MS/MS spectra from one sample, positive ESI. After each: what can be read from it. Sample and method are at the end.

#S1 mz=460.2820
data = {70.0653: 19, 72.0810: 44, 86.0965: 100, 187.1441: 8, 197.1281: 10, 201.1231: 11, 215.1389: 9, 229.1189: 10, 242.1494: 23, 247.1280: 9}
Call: By mass alone: 86.0965 C5H12N+, 72.0810 C4H10N+, 70.0653 C4H8N+. Commonly read as 86.0965 (leucine or isoleucine immonium), 70.0653 (proline immonium), though other structures fit. No confident formula. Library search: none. Retention time: 1.6 min.

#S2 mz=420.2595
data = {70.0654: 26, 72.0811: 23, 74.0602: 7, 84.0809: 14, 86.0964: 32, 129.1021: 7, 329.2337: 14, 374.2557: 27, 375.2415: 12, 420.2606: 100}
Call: Ion formula probably C20H38NO8+. This spectrum alone may not be enough to confirm it. Retention time: 1.6 min.
Annotated peaks: 420.2606 precursor; 374.2557 C19H36NO6+; 329.2337 C18H33O5+

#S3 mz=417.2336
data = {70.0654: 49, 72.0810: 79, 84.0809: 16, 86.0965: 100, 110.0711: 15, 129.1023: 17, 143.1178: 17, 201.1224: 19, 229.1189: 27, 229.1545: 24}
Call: Ion C18H33N4O7+, likely [M+H]+ of C18H32N4O7; structure open. This scan alone may not settle the call. Retention time: 1.7 min.
Annotated peaks: 229.1545 C11H21N2O3+; 229.1189 C10H17N2O4+; 201.1224 C9H17N2O3+; 143.1178 C7H15N2O+; 129.1023 C6H13N2O+; 110.0711 C5H8N3+; 86.0965 C5H12N+; 84.0809 C5H10N+; 72.0810 C4H10N+; 70.0654 C4H8N+

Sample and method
Source: Mus musculus
MS platform: Q Exactive
Study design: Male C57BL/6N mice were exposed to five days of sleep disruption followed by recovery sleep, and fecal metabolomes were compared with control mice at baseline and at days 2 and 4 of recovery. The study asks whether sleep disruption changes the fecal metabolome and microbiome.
Sample: strain: C57BL/6N; method: C18 UHPLC, Q Exactive, positive mode; material: feces
Dataset: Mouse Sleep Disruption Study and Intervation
